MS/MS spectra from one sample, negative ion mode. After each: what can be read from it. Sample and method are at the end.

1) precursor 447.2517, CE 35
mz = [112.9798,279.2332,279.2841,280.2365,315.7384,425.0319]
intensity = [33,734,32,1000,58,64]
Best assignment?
Ion formula probably C22H40O7P-. Eluted at 5862 s.

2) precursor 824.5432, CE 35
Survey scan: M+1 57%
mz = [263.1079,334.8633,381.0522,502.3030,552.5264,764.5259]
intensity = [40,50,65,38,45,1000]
label = ["","","","","","C43H75NO8P-"]
What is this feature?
Tentatively the lipid PE O-38:6;O (C43H76NO8P, [M+CH3COO]-). Confidence 0.61. Eluted at 4939 s.

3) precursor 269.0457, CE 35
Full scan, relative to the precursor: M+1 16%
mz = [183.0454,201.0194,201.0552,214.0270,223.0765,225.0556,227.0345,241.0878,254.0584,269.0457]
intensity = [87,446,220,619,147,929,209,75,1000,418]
label = ["C12H7O2-","","","","","C14H9O3-","C13H7O4-","","","C15H9O5- precursor"]
What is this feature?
Ion formula C15H9O5-; adduct and structure open. Confidence 0.99. Eluted at 5241 s.
Structure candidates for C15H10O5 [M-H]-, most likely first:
  2'-Hydroxydaidzein, O=c1c(-c2ccc(O)cc2O)coc2cc(O)ccc12 0.09
  3,5,7-trihydroxy-2-(4-hydroxyphenyl)inden-1-one, O=C1C(c2ccc(O)cc2)=C(O)c2cc(O)cc(O)c21 0.06
  4,5,7-trihydroxy-3-phenylchromen-2-one, O=c1oc2cc(O)cc(O)c2c(O)c1-c1ccccc1 0.04
  not listed 0.81

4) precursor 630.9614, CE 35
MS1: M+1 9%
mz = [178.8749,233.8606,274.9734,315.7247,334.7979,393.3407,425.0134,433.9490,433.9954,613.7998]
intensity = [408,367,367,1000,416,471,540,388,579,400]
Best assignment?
Likely inorganic or metal-containing ion. Confidence 0.65. Eluted at 5305 s.

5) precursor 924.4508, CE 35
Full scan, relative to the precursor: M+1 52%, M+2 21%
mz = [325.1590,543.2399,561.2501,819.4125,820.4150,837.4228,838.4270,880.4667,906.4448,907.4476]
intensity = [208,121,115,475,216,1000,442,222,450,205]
label = ["C24H21O-","","","C46H55N6O8-","","","","","C49H60N7O10-",""]
Which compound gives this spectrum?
Ion formula probably C49H62N7O11-. Confidence 0.56. Eluted at 3863 s.

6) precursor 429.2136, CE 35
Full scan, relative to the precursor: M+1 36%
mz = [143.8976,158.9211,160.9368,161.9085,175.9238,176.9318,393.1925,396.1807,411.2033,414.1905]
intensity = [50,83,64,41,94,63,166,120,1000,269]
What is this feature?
Mass differences fit H2O to 411.2033, 2 H2O to 393.1925. Candidate ion formulas, none certain: C22H29N4O5- (score 0.64, explains 52%). The first would be C22H30N4O5 as [M-H]-. Under C22H29N4O5-: main product ions: 411.2033 C22H27N4O4-, 393.1925 C22H25N4O3-. Eluted at 6205 s.

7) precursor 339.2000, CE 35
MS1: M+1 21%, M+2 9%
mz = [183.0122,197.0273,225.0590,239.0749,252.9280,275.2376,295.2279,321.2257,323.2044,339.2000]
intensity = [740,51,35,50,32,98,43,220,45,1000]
label = ["C8H7O3S-","C9H9O3S-","C11H13O3S-","C12H15O3S-","","C19H31O-","C18H31O3-","","","C19H31O3S- precursor"]
What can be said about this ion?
Likely formula C19H32O3S ([M-H]-, ion C19H31O3S-). Class: Benzene and substituted derivatives. Confidence 0.81. Eluted at 4961 s.

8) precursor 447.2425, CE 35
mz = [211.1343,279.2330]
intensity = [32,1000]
label = ["","C18H31O2-"]
Annotation?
Ion formula probably C22H39O7S-. Confidence 0.74. Eluted at 5751 s.

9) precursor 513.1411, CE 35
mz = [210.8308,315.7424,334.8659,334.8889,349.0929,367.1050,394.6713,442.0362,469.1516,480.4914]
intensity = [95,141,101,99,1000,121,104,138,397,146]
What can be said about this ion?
Mass differences fit CO2 to 469.1516. Candidate ion formulas, none certain: C27H29O6S2- (score 0.10, explains 39%). Eluted at 3836 s.

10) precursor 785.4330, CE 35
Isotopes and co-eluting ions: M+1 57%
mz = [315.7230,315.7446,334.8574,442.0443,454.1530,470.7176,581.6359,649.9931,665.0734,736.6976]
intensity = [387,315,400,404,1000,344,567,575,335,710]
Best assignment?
Ion formula probably C40H65O15-. Some main peaks are unassigned, so the spectrum may be mixed. Eluted at 5353 s.

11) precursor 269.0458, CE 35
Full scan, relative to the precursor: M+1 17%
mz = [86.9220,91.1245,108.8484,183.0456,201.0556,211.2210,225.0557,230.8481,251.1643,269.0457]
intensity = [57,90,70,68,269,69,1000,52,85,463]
label = ["","","","C12H7O2-","","","C14H9O3-","","","C15H9O5- precursor"]
Identity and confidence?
Likely formula C15H10O5 ([M-H]-, ion C15H9O5-). Confidence 0.90. Eluted at 5462 s.
Structure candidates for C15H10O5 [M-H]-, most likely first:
  2'-Hydroxydaidzein, O=c1c(-c2ccc(O)cc2O)coc2cc(O)ccc12 0.20
  Rheinanthrone, O=C(O)c1cc(O)c2c(c1)Cc1cccc(O)c1C2=O 0.14
  3,5,7-trihydroxy-2-(4-hydroxyphenyl)inden-1-one, O=C1C(c2ccc(O)cc2)=C(O)c2cc(O)cc(O)c21 0.07
  not listed 0.59

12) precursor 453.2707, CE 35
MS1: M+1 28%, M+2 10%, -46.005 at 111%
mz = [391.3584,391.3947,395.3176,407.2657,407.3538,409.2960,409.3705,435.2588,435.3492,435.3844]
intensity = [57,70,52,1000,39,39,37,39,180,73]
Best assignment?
Mass differences fit CH2O2 to 407.2657. Candidate ion formulas, none certain: C21H41O10- (score 0.83, explains 27%); C22H37N4O6- (score 0.13, explains 22%). Eluted at 6070 s.

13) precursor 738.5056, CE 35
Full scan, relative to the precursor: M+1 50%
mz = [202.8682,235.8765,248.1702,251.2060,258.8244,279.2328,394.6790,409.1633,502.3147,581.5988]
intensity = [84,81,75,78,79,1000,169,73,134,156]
label = ["","","","","","C18H31O2-","","","",""]
Which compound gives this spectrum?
Likely formula C41H74NO8P ([M-H]-, ion C41H73NO8P-). Class: Glycerophospholipids. A better scan would help confirm this. Confidence 0.92. Eluted at 5609 s.

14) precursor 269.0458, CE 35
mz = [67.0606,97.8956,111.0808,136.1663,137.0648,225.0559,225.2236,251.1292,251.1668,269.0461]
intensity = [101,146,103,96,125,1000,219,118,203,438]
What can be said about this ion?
Likely formula C15H10O5 ([M-H]-, ion C15H9O5-). Eluted at 5676 s.

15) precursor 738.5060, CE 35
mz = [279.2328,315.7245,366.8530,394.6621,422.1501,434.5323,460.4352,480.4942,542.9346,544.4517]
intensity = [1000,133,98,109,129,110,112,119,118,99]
label = ["C18H31O2-","","","","","","C27H58NO4-","","",""]
Annotation?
Tentatively the lipid PE 36:4 (C41H74NO8P, [M-H]-). Confidence 0.57. Eluted at 5357 s.

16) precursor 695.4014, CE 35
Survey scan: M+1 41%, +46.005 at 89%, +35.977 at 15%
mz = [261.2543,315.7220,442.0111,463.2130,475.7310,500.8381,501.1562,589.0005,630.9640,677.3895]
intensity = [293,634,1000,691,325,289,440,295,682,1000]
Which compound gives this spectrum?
Ion formula probably C37H59O12-. Some main peaks are unassigned, so the spectrum may be mixed. Eluted at 5080 s.

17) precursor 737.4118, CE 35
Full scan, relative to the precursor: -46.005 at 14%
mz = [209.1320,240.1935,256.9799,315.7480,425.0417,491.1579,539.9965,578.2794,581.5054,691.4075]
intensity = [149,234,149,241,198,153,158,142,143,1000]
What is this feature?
Ion formula probably C39H61O13-. Some main peaks are unassigned, so the spectrum may be mixed. Eluted at 5855 s.

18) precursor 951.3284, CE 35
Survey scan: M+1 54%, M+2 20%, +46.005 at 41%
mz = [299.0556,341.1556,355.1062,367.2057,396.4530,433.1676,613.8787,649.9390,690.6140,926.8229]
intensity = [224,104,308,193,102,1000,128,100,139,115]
label = ["C16H11O6-","C24H21O2-","","C27H27O-","","C26H25O6-","","","",""]
What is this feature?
Ion formula probably C48H55O20-. Confidence 0.50. Eluted at 3287 s.

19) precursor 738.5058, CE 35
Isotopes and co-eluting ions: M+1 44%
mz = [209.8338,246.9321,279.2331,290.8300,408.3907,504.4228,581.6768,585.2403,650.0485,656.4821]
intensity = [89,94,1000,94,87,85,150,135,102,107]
label = ["","","C18H31O2-","","","","","","","C40H67NO4P-"]
Identity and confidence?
Likely formula C41H74NO8P ([M-H]-, ion C41H73NO8P-). Class: Glycerophospholipids. A better scan would help confirm this. Confidence 0.87. Eluted at 5662 s.

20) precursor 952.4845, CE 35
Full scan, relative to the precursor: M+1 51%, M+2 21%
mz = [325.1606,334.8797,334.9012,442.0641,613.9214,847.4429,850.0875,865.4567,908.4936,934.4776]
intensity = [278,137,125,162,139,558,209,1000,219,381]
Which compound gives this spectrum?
Mass differences fit H2O to 934.4776, CO2 to 908.4936. Eluted at 4177 s.

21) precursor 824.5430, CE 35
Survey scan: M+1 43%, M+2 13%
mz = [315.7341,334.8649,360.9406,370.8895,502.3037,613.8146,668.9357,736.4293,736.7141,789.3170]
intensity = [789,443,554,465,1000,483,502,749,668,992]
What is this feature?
Ion formula probably C45H79NO10P-. Some main peaks are unassigned, so the spectrum may be mixed. Eluted at 5346 s.

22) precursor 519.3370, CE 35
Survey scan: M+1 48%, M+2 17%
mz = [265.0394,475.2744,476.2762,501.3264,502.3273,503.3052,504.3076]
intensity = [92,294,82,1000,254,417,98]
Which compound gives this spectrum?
Mass differences fit H2O to 501.3264. Candidate ion formulas, none certain: C27H53O5P2- (score 0.37, explains 50%); C27H51O7S- (score 0.29, explains 50%). Eluted at 6121 s.

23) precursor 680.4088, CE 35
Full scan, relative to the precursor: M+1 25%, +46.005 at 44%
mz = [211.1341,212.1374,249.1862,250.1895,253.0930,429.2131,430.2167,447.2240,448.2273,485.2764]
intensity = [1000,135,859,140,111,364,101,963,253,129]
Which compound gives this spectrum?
No annotation. Eluted at 5703 s.

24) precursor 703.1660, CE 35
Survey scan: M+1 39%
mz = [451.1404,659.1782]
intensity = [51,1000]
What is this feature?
Mass differences fit CO2 to 659.1782. Candidate ion formulas, none certain: C36H31O15- (score 0.77, explains 77%); C28H35N2O17S- (score 0.22, explains 82%). The first would be C36H32O15 as [M-H]-. Under C36H31O15-: assigned ions: 659.1782 C35H31O13-, 451.1404 C25H23O8-. Eluted at 3915 s.

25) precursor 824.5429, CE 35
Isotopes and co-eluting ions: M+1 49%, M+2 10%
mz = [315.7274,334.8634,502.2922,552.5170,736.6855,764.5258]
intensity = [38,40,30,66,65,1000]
label = ["","","","C38H66NO-","","C43H75NO8P-"]
Best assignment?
Likely formula C44H78NO8P ([M+HCOO]-, ion C45H79NO10P-). Class: Glycerophospholipids. A better scan would help confirm this. Confidence 0.91. Eluted at 5001 s.

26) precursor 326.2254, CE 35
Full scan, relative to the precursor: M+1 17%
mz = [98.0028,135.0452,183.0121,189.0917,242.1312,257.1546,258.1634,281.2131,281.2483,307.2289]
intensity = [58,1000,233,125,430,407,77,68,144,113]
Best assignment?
Candidate ion formulas, none certain: C18H33NO2P- (score 0.28, explains 49%). Eluted at 5852 s.

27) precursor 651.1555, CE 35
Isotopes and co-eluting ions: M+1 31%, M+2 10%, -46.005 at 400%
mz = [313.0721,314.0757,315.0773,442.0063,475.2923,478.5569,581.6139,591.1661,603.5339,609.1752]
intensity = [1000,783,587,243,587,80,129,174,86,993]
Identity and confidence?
Ion formula probably C29H31O17-. Some main peaks are unassigned, so the spectrum may be mixed. Eluted at 3150 s.

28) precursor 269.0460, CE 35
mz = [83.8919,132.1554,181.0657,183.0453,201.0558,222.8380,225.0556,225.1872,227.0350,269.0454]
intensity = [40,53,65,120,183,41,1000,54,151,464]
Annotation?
Mass differences fit C2H2O to 227.0350, CO2 to 225.0556, C3H2O3 to 183.0453. Candidate ion formulas, none certain: C15H9O5- (score 0.71, explains 45%). The first would be C15H10O5 as [M-H]-. Under C15H9O5-: assigned ions: 227.0350 C13H7O4-, 225.0556 C14H9O3-, 183.0453 C12H7O2-, 181.0657 C13H9O-. Eluted at 5188 s.

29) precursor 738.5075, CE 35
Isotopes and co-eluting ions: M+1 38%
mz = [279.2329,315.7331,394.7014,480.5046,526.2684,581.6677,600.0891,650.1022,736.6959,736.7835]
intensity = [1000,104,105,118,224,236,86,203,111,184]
label = ["C18H31O2-","","","","C27H43O8P-•","","","","",""]
Which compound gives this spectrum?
Tentatively the lipid PE 36:4 (C41H74NO8P, [M-H]-). Confidence 0.64. Eluted at 5522 s.

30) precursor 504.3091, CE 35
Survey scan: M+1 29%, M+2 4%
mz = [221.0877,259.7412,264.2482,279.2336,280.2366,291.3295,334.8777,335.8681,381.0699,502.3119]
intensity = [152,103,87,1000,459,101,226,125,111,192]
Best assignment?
Ion formula probably C25H47NO7P-. Eluted at 4946 s.

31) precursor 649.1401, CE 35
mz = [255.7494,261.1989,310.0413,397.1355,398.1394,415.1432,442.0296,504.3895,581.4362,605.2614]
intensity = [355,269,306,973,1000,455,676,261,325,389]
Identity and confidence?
Ion formula probably C29H29O17-. Some main peaks are unassigned, so the spectrum may be mixed. Eluted at 3948 s.

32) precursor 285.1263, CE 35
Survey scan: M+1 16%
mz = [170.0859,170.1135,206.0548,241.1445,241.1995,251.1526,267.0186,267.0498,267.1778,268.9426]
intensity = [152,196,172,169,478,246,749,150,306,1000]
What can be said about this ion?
No annotation. Eluted at 4121 s.

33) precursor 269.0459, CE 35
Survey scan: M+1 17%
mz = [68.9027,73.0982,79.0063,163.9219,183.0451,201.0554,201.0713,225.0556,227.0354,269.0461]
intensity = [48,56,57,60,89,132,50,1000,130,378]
label = ["","","","","C12H7O2-","","","C14H9O3-","C13H7O4-","C15H9O5- precursor"]
Identity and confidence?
Likely formula C15H10O5 ([M-H]-, ion C15H9O5-). Confidence 0.89. Eluted at 5293 s.
Structure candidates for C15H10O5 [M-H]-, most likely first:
  2'-Hydroxydaidzein, O=c1c(-c2ccc(O)cc2O)coc2cc(O)ccc12 0.23
  4,5,7-trihydroxy-3-phenylchromen-2-one, O=c1oc2cc(O)cc(O)c2c(O)c1-c1ccccc1 0.08
  3,5,7-trihydroxy-2-(4-hydroxyphenyl)inden-1-one, O=C1C(c2ccc(O)cc2)=C(O)c2cc(O)cc(O)c21 0.07
  not listed 0.62

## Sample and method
Listed for the study as a whole: Petroselinum crispum, blank sample
Mass spectrometer: LTQ-FT (Thermo Fisher Scientific)
Sample metadata: treatment: greenhouse grown; organism: Petroselinum crispum; cultivar: Paramount; tissue: shoot
Data set: LC-MS analysis of parsley
Accession: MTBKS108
